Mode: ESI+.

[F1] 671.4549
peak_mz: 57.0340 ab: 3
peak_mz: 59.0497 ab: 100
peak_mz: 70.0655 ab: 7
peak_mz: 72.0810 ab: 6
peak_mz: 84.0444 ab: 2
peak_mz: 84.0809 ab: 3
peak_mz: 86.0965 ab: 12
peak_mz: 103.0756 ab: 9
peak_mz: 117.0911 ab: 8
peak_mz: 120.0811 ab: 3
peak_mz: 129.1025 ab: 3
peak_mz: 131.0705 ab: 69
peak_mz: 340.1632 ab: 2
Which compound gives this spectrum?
Small ions: 131.0705 C6H11O3+, 117.0911 C6H13O2+, 103.0756 C5H11O2+, 86.0965 C5H12N+, 72.0810 C4H10N+, 70.0655 C4H8N+, 59.0497 C3H7O+. It comes off at 5.5 min.

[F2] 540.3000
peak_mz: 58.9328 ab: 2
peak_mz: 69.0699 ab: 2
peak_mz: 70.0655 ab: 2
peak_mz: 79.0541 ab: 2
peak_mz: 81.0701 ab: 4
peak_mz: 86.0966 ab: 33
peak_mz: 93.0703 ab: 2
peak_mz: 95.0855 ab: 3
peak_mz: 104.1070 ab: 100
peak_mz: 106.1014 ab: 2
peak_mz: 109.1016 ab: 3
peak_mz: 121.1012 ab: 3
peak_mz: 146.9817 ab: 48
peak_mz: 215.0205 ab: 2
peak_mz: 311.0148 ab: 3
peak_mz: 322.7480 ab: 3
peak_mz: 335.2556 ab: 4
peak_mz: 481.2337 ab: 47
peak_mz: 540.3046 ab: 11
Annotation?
Small ions: 104.1070 C5H14NO+, 86.0966 C5H12N+. Possible markers: 104.1070 (choline), 86.0966 (leucine or isoleucine immonium). It comes off at 5.7 min.

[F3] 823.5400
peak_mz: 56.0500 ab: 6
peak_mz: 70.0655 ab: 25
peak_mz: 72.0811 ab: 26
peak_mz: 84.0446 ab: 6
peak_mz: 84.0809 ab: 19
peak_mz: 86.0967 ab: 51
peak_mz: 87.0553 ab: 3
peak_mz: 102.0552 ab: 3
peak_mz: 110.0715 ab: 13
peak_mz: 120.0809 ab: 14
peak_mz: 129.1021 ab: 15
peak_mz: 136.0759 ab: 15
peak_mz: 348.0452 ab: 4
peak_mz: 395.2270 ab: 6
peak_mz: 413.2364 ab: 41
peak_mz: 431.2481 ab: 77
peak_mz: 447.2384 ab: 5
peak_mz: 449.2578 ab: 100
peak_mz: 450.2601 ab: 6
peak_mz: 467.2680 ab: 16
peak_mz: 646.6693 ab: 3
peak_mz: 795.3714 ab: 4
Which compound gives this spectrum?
Small ions: 136.0759 C8H10NO+, 120.0809 C8H10N+, 110.0715 C5H8N3+, 86.0967 C5H12N+, 84.0809 C5H10N+, 84.0446 C4H6NO+, 72.0811 C4H10N+, 70.0655 C4H8N+, 56.0500 C3H6N+. Possible markers: 136.0759 (tyrosine immonium), 86.0967 (leucine or isoleucine immonium), 84.0809 (lysine or pipecolate immonium). It comes off at 5.7 min.

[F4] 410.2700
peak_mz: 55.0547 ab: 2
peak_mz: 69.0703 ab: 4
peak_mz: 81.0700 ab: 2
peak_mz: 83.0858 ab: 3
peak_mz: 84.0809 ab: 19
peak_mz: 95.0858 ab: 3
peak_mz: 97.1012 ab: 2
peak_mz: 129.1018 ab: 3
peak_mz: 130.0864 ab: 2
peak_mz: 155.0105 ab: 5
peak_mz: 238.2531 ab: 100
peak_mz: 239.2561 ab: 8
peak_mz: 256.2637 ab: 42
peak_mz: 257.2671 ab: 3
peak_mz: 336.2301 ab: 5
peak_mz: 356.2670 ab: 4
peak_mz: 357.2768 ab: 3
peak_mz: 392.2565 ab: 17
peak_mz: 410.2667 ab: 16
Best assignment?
Small ions: 84.0809 C5H10N+. Possible markers: 84.0809 (lysine or pipecolate immonium). Formula candidates: C26H36NO3+ (63% of fragment height). It comes off at 5.7 min.

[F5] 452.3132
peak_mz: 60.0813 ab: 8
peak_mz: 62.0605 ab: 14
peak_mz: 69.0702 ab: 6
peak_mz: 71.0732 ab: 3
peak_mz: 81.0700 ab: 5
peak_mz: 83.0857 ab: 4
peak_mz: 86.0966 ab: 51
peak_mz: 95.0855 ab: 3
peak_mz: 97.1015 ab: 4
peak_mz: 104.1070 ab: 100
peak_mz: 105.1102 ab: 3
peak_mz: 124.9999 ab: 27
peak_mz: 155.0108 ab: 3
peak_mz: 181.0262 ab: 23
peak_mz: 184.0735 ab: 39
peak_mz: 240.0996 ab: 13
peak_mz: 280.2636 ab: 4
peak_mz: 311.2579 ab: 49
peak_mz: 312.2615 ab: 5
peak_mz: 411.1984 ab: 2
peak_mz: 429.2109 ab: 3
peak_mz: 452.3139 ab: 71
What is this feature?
Ion C22H47NO6P+, likely [M+H]+ of C22H46NO6P; structure open. Class: Glycerophospholipids. It comes off at 5.8 min.
Peaks:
- 452.3139 = precursor
- 311.2579 = C19H35O3+
- 280.2636 = C18H34NO+
- 240.0996 = C8H19NO5P+
- 184.0735 = C5H15NO4P+
- 181.0262 = C5H10O5P+
- 124.9999 = C2H6O4P+
- 104.1070 = C5H14NO+
- 86.0966 = C5H12N+
- 83.0857 = C6H11+
- 81.0700 = C6H9+
- 69.0702 = C5H9+
- 62.0605 = C2H8NO+
- 60.0813 = C3H10N+

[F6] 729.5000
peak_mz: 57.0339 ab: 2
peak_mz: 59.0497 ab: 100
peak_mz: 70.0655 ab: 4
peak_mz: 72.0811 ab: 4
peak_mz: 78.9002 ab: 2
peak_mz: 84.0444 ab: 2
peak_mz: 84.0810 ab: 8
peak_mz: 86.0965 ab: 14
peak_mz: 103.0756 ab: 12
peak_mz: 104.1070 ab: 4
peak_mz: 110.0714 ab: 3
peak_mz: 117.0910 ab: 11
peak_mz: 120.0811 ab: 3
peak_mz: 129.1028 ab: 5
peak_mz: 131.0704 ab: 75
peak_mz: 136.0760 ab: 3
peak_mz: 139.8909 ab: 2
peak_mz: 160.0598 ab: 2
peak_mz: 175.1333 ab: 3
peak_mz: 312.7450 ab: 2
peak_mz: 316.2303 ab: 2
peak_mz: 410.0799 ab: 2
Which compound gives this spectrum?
Small ions: 131.0704 C6H11O3+, 117.0910 C6H13O2+, 103.0756 C5H11O2+, 86.0965 C5H12N+, 84.0810 C5H10N+, 59.0497 C3H7O+. It comes off at 5.9 min.

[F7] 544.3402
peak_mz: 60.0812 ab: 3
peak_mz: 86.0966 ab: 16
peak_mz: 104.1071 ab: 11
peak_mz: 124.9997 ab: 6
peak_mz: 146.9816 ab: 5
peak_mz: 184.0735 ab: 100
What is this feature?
A weak lead: LPC 20:4, C28H50NO7P, [M+H]+. It comes off at 5.9 min.
Peaks:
- 184.0735 = C5H15NO4P+
- 124.9997 = C2H6O4P+
- 104.1071 = C5H14NO+
- 86.0966 = C5H12N+

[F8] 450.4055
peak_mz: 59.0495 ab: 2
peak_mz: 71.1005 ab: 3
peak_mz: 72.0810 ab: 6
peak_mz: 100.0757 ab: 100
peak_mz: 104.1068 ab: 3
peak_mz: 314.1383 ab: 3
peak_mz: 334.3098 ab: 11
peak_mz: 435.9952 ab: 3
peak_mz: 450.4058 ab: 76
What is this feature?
Ion C27H52N3O2+, likely [M+H]+ of C27H51N3O2; structure open. It comes off at 5.9 min.
Peaks:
- 450.4058 = precursor
- 334.3098 = C22H40NO+
- 100.0757 = C5H10NO+
- 72.0810 = C4H10N+
Structure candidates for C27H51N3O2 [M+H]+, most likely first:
- CCCCCC=CCC=CCCCCCCCC(=O)NCCCCNCCCNC(C)=O (in silico): 0.14
- none of these: 0.86

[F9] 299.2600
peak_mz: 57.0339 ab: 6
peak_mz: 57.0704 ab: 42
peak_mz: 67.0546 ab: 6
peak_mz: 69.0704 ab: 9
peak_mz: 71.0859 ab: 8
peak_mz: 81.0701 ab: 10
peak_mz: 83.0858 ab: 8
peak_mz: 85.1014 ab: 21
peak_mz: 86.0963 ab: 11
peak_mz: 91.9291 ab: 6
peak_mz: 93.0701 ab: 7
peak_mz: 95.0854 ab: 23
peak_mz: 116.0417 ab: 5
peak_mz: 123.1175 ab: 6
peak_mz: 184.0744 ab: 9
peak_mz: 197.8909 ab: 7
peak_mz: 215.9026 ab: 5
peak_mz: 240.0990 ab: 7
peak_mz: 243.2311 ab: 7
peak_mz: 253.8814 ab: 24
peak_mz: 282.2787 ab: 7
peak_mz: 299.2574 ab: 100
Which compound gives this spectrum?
Small ions: 123.1175 C9H15+, 95.0854 C7H11+, 93.0701 C7H9+, 86.0963 C5H12N+, 85.1014 C6H13+, 83.0858 C6H11+, 81.0701 C6H9+, 71.0859 C5H11+, 69.0704 C5H9+, 67.0546 C5H7+, 57.0704 C4H9+, 57.0339 C3H5O+. It comes off at 5.9 min.

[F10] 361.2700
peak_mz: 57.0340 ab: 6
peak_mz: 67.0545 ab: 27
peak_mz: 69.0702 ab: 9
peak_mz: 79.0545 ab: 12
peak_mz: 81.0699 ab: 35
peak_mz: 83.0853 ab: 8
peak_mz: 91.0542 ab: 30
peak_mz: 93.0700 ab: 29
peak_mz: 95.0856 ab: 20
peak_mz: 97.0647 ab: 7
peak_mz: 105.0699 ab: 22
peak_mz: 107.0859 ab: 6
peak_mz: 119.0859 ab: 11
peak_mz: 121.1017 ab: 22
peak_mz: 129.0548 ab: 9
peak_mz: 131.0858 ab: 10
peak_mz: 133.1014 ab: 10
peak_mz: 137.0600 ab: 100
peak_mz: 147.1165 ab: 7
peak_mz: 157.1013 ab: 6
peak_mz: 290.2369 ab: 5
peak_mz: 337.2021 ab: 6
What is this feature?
Small ions: 157.1013 C12H13+, 147.1165 C11H15+, 133.1014 C10H13+, 131.0858 C10H11+, 129.0548 C6H9O3+, 121.1017 C9H13+, 119.0859 C9H11+, 107.0859 C8H11+, 105.0699 C8H9+, 97.0647 C6H9O+, 95.0856 C7H11+, 93.0700 C7H9+, 91.0542 C7H7+, 83.0853 C6H11+, 81.0699 C6H9+, 79.0545 C6H7+, 69.0702 C5H9+, 67.0545 C5H7+, 57.0340 C3H5O+. Possible markers: 91.0542 (benzyl or tropylium). It comes off at 5.9 min.

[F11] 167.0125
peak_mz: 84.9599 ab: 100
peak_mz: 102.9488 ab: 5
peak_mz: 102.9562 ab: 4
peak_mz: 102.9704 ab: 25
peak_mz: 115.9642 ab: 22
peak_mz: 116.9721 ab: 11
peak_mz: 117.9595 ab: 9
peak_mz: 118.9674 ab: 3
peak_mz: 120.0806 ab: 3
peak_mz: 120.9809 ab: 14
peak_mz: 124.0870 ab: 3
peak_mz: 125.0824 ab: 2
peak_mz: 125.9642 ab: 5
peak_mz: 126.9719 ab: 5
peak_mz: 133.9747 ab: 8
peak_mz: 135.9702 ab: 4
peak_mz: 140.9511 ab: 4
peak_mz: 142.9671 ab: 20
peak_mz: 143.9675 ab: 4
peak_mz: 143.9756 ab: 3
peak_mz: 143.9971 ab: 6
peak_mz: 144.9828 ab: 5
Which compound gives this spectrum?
Likely inorganic or metal-containing ion. It comes off at 5.9 min.

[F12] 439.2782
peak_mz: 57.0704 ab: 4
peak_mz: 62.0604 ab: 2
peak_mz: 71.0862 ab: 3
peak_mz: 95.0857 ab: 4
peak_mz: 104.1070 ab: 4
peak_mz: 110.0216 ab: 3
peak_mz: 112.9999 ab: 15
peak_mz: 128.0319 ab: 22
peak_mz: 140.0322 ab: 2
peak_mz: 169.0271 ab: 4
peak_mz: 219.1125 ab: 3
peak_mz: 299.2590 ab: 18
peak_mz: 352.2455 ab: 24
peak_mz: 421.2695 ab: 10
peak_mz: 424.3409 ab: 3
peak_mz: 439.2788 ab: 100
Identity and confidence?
Ion formula probably C21H40N2NaO6+. It comes off at 6.0 min.
Peaks:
- 439.2788 = precursor
- 421.2695 = C21H38N2NaO5+ (loss of H2O)
- 352.2455 = C18H35NNaO4+ (loss of C3H5NO2)
- 299.2590 = C18H35O3+
- 219.1125 = C12H15N2O2+
- 140.0322 = C4H7NNaO3+
- 128.0319 = C3H7NNaO3+
- 110.0216 = C3H5NNaO2+
- 104.1070 = C5H14NO+
- 95.0857 = C7H11+
- 71.0862 = C5H11+
- 62.0604 = C2H8NO+
- 57.0704 = C4H9+

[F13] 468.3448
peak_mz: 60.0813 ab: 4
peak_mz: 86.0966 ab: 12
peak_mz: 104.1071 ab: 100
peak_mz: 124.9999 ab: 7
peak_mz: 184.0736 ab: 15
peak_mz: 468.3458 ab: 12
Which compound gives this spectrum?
Probably LPC O-15:0, C23H50NO6P, as [M+H]+. It comes off at 6.0 min.
Peaks:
- 468.3458 = precursor
- 184.0736 = C5H15NO4P+
- 124.9999 = C2H6O4P+
- 104.1071 = C5H14NO+
- 86.0966 = C5H12N+
- 60.0813 = C3H10N+

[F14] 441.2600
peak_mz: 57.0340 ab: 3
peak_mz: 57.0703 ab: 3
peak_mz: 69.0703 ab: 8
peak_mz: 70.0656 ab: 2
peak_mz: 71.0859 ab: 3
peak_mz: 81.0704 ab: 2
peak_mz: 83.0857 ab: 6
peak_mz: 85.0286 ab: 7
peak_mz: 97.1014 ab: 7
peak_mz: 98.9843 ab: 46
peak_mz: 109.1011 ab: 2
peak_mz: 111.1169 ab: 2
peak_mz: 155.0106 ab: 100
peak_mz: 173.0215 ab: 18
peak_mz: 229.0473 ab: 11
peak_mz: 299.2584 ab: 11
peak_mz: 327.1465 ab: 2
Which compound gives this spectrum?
A weak lead: LPG O-14:1, C20H41O8P, [M+H]+. It comes off at 6.1 min.
Peaks:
- 299.2584 = C18H35O3+
- 229.0473 = C6H14O7P+
- 173.0215 = C3H10O6P+
- 155.0106 = C3H8O5P+
- 98.9843 = H4O4P+
- 97.1014 = C7H13+
- 85.0286 = C4H5O2+
- 83.0857 = C6H11+
- 69.0703 = C5H9+

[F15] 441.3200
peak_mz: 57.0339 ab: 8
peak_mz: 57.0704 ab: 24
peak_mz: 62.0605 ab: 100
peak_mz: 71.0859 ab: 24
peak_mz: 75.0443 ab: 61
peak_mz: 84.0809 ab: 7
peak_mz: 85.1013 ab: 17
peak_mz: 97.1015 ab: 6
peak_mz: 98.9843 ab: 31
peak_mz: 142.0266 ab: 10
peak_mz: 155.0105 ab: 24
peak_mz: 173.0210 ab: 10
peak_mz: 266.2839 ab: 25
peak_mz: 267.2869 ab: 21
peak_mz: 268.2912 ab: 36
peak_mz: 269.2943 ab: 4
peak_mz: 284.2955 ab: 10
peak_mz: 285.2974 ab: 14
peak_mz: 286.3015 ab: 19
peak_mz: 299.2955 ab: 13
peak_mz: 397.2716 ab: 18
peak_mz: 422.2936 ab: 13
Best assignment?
Ion formula probably C25H45O6+. The call may need more than this one scan. Some main peaks are unassigned, so the spectrum may be mixed. It comes off at 6.3 min.

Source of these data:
Source: Mus musculus
Acquired on: Q Exactive
Extract: methanol-water (1:1)
Method: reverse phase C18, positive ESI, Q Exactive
Study: ABX 3D Mouse Plates 1-16
Tags: 3DMouse
